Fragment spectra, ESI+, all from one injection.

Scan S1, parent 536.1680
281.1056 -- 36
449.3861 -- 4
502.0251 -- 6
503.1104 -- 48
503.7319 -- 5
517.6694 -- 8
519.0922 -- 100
Likely siloxane background ion. A better scan would help confirm this. Estimated probability 0.93. It comes off at 85 s.

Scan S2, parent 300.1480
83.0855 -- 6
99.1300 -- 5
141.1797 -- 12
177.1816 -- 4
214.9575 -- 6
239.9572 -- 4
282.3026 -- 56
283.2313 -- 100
Tentative composition C14H23ClN3O2+. A better scan would help confirm this. Some main peaks are unassigned, so the spectrum may be mixed. It comes off at 87 s.

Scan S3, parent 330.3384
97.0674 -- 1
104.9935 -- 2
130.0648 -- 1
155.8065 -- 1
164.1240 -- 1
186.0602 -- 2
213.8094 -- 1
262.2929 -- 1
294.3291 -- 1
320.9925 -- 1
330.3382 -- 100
Tentative composition C20H44NO2+. It comes off at 90 s.

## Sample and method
Organism: Homo sapiens
MS platform: LTQ Orbitrap Velos
Run details: time: 48 h; treatment: viral protein NSP13 plasmid; material: cells; strain: HEK293T
Study: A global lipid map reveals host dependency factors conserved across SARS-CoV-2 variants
